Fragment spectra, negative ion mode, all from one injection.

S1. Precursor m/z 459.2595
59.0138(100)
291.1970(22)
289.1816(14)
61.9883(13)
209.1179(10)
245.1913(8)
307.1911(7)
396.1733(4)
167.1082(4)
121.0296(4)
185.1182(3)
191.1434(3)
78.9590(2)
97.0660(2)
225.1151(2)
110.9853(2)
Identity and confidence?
Ion formula probably C23H39O9-. Energy setting: 27.5.
Peak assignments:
59.0138: C2H3O2-
167.1082: C10H15O2-
209.1179: C12H17O3-
245.1913: C17H25O-
291.1970: C18H27O3-
307.1911: C18H27O4-

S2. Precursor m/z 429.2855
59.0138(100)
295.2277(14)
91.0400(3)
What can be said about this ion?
Ion formula probably C23H41O7-. Energy setting: 27.5.
Peak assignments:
59.0138: C2H3O2-
295.2277: C18H31O3-

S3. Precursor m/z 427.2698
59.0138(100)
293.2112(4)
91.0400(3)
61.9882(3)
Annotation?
Ion formula probably C23H39O7-. Energy setting: 27.5.
Peak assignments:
59.0138: C2H3O2-

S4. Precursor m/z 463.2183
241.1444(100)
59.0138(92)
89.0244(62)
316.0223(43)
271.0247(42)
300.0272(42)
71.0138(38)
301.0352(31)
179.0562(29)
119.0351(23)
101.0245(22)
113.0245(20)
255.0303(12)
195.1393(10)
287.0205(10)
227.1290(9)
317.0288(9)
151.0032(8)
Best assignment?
Ion C21H35O11-, likely [M-H]- of C21H36O11; structure open. Energy setting: 27.5.
Peak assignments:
59.0138: C2H3O2-
71.0138: C3H3O2-
89.0244: C3H5O3-
101.0245: C4H5O3-
113.0245: C5H5O3-
119.0351: C4H7O4-
179.0562: C6H11O6-
195.1393: C12H19O2-
227.1290: C12H19O4-
241.1444: C13H21O4-

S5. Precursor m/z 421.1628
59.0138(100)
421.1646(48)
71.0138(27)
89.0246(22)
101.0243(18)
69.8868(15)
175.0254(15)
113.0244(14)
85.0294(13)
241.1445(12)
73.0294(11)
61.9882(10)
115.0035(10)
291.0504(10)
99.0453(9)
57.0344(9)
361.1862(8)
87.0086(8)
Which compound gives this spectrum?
Formula candidates: C18H30O9P- (score 0.62, explains 86%). Assuming C18H30O9P-: fragment formulas: 241.1445 C13H21O4-, 175.0254 C6H7O6-, 115.0035 C4H3O4-, 113.0244 C5H5O3-, 101.0243 C4H5O3-, 99.0453 C5H7O2-, 89.0246 C3H5O3-, 87.0086 C3H3O3-, 85.0294 C4H5O2-, 73.0294 C3H5O2-, 71.0138 C3H3O2-, 59.0138 C2H3O2-, 57.0344 C3H5O-. Energy setting: 27.5.

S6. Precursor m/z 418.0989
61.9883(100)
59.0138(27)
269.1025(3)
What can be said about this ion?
Low-mass fragments fit 59.0138 C2H3O2-. Formula candidates: C20H21ClN3O3S- (score 0.08, explains 100%). Energy setting: 27.5.

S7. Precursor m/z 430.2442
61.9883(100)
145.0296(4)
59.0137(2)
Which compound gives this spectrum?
Ion formula probably C21H36NO8-. Energy setting: 27.5.

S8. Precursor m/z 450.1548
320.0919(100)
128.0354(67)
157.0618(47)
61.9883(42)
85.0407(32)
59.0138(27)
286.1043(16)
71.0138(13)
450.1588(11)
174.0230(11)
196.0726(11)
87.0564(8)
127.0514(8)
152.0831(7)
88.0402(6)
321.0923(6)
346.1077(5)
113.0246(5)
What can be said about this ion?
Low-mass fragments fit 157.0618 C6H9N2O3-, 152.0831 C7H10N3O-, 128.0354 C5H6NO3-, 127.0514 C5H7N2O2-, 113.0246 C5H5O3-, 88.0402 C3H6NO2-, 87.0564 C3H7N2O-, 85.0407 C3H5N2O-, 71.0138 C3H3O2-, 59.0138 C2H3O2-. Formula candidates: C17H28N3O9S- (score 0.29, explains 100%); C19H25N5O6P- (score 0.10, explains 100%). Energy setting: 27.5.

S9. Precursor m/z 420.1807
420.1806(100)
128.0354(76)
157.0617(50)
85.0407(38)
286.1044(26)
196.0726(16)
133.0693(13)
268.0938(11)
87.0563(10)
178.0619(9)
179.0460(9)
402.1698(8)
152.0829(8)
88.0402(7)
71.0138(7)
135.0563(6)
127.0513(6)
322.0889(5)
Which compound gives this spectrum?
Ion C17H30N3O7S-, likely [M-H]- of C17H31N3O7S; structure open. Energy setting: 27.5.
Peak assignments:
71.0138: C3H3O2-
85.0407: C3H5N2O-
87.0563: C3H7N2O-
88.0402: C3H6NO2-
127.0513: C5H7N2O2-
128.0354: C5H6NO3-
133.0693: C6H13OS-
135.0563: C7H7N2O-
152.0829: C7H10N3O-
157.0617: C6H9N2O3-
178.0619: C8H8N3O2-
179.0460: C8H7N2O3-
196.0726: C8H10N3O3-
268.0938: C11H14N3O5-
286.1044: C11H16N3O6-
402.1698: C17H28N3O6S- loss of H2O
420.1806: precursor

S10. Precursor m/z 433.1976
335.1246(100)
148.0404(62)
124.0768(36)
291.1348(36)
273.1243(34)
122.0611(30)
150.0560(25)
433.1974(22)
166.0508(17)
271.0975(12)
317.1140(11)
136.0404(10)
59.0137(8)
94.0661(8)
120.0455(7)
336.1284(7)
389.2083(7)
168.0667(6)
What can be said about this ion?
Ion C22H29N2O7-, likely [M-H]- of C22H30N2O7; structure open. Energy setting: 27.5.
Peak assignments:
59.0137: C2H3O2-
94.0661: C6H8N-
120.0455: C7H6NO-
122.0611: C7H8NO-
124.0768: C7H10NO-
136.0404: C7H6NO2-
148.0404: C8H6NO2-
150.0560: C8H8NO2-
166.0508: C8H8NO3-
168.0667: C8H10NO3-
271.0975: C16H15O4-
273.1243: C15H17N2O3-
291.1348: C15H19N2O4-
317.1140: C16H17N2O5-
335.1246: C16H19N2O6- loss of C6H10O
389.2083: C21H29N2O5- loss of CO2
433.1974: precursor

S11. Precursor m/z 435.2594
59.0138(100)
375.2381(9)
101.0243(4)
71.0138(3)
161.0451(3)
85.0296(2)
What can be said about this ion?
Ion formula probably C21H39O9-. Energy setting: 27.5.
Peak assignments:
59.0138: C2H3O2-
Candidates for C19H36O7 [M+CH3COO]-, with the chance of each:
CC(CCC1C(C)CC(O)CC1(C)C)OC1OC(CO)C(O)C(O)C1O, p=0.06
CC(O)CCC1C(C)CC(OC2OC(CO)C(O)C(O)C2O)CC1(C)C, p=0.05
something else, p=0.89

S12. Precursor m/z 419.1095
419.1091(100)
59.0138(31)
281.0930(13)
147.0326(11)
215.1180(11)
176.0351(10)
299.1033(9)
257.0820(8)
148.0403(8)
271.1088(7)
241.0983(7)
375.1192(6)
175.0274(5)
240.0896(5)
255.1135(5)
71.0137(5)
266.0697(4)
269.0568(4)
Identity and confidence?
Ion C19H19N2O9-, likely [M-H]- of C19H20N2O9; structure open. Energy setting: 27.5.
Peak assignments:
59.0138: C2H3O2-
71.0137: C3H3O2-
147.0326: C8H5NO2-•
148.0403: C8H6NO2-
175.0274: C9H5NO3-•
176.0351: C9H6NO3-
241.0983: C14H13N2O2-
255.1135: C15H15N2O2-
257.0820: C15H13O4-
266.0697: C15H10N2O3-•
269.0568: C14H9N2O4-
271.1088: C15H15N2O3-
281.0930: C16H13N2O3-
299.1033: C16H15N2O4-
375.1192: C18H19N2O7- loss of CO2
419.1091: precursor

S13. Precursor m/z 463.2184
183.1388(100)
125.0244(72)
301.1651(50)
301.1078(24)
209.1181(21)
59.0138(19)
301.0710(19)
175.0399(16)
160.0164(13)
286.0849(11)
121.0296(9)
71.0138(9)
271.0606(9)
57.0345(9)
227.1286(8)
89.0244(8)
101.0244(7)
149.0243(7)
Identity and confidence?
Ion C21H35O11-, likely [M-H]- of C21H36O11; structure open. Energy setting: 27.5.
Peak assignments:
57.0345: C3H5O-
59.0138: C2H3O2-
71.0138: C3H3O2-
89.0244: C3H5O3-
101.0244: C4H5O3-
121.0296: C7H5O2-
125.0244: C6H5O3-
149.0243: C8H5O3-
175.0399: C10H7O3-
183.1388: C11H19O2-
209.1181: C12H17O3-
227.1286: C12H19O4-
301.1651: C15H25O6-

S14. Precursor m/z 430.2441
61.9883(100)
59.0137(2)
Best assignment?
Ion formula probably C21H36NO8-. Energy setting: 27.5.

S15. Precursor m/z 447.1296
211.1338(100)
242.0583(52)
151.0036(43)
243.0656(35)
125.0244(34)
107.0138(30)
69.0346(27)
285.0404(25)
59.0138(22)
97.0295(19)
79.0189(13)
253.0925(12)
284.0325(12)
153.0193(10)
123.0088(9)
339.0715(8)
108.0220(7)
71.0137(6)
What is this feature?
Composition C22H23O10-; not identified further. Energy setting: 27.5.
Peak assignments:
59.0138: C2H3O2-
69.0346: C4H5O-
71.0137: C3H3O2-
79.0189: C5H3O-
97.0295: C5H5O2-
125.0244: C6H5O3-
153.0193: C7H5O4-
242.0583: C14H10O4-•
284.0325: C15H8O6-•
285.0404: C15H9O6-
339.0715: C15H15O9-

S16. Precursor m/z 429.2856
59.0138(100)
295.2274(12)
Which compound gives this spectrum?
Ion formula probably C23H41O7-. Energy setting: 27.5.
Peak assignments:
59.0138: C2H3O2-
295.2274: C18H31O3-

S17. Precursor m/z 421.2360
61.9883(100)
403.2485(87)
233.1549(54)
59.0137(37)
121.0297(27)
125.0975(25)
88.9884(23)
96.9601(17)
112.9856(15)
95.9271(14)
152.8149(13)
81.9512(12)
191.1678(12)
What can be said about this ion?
Low-mass fragments fit 125.0975 C8H13O-, 59.0137 C2H3O2-. Energy setting: 27.5.

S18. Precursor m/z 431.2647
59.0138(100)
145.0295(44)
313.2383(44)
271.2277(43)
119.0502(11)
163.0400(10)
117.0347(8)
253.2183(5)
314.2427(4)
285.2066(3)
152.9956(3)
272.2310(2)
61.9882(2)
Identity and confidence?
Ion formula probably C22H39O8-. Energy setting: 27.5.
Peak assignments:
59.0138: C2H3O2-
117.0347: C8H5O-
119.0502: C8H7O-
145.0295: C9H5O2-
163.0400: C9H7O3-
253.2183: C16H29O2-
271.2277: C16H31O3-
313.2383: C18H33O4-

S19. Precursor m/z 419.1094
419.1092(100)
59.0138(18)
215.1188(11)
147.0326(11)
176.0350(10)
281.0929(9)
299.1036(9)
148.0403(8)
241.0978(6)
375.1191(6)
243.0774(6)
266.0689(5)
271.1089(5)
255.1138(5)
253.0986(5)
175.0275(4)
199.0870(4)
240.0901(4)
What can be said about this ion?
Ion C19H19N2O9-, likely [M-H]- of C19H20N2O9; structure open. Energy setting: 27.5.
Peak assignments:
59.0138: C2H3O2-
147.0326: C8H5NO2-•
148.0403: C8H6NO2-
175.0275: C9H5NO3-•
176.0350: C9H6NO3-
215.1188: C13H15N2O-
240.0901: C14H12N2O2-•
241.0978: C14H13N2O2-
243.0774: C13H11N2O3-
253.0986: C15H13N2O2-
255.1138: C15H15N2O2-
271.1089: C15H15N2O3-
281.0929: C16H13N2O3-
299.1036: C16H15N2O4-
419.1092: precursor

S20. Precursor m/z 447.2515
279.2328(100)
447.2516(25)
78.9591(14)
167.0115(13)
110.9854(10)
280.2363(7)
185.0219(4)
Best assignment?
Tentatively CCCCCC=CCC=CCCCCCCCC(=O)OCC(O)COP(=O)(O)OC or a related isomer (C22H41O7P, [M-H]-). Energy setting: 27.5.
Peak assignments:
78.9591: O3P-
110.9854: CH4O4P-
167.0115: C4H8O5P-
279.2328: C18H31O2-
447.2516: precursor
Candidates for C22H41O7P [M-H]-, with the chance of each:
CCCCCC=CCC=CCCCCCCCC(=O)OCC(O)COP(=O)(O)OC, p=0.55
CCCCCC=CCC=CCCCCCCCC(=O)OC(CO)COP(=O)(O)OC (in silico), p=0.06
something else, p=0.39

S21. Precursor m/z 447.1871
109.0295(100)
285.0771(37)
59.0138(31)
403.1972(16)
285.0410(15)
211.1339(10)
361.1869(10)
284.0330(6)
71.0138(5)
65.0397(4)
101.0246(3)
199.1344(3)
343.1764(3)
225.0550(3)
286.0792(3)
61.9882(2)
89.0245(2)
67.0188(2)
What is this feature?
Ion formula probably C20H31O11-. Energy setting: 27.5.
Peak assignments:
59.0138: C2H3O2-
65.0397: C5H5-
71.0138: C3H3O2-
109.0295: C6H5O2-
211.1339: C12H19O3-
361.1869: C17H29O8- loss of C3H2O3
403.1972: C19H31O9- loss of CO2

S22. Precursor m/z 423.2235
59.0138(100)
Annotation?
Ion formula probably C19H35O10-. Energy setting: 27.5.
Peak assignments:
59.0138: C2H3O2-

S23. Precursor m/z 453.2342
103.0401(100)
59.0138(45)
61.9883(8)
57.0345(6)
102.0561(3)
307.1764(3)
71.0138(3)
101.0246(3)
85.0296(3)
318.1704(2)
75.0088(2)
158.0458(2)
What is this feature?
Low-mass fragments fit 103.0401 C4H7O3-, 59.0138 C2H3O2-, 57.0345 C3H5O-. Energy setting: 27.5.

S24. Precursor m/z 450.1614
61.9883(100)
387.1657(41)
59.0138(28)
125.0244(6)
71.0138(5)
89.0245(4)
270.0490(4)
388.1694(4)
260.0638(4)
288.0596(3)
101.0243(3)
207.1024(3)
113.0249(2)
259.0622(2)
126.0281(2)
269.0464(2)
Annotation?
Low-mass fragments fit 125.0244 C6H5O3-, 59.0138 C2H3O2-. Energy setting: 27.5.

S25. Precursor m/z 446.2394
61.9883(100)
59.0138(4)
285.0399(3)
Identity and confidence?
Formula candidates: C21H36NO9- (score 0.84, explains 82%). Energy setting: 27.5.

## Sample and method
Species named by the depositors: Robinia pseudoacacia
Acquired on: Q Exactive
Dataset: Reference metabolome of Robinia pseudoacacia, several tissues, redundant spectra removed
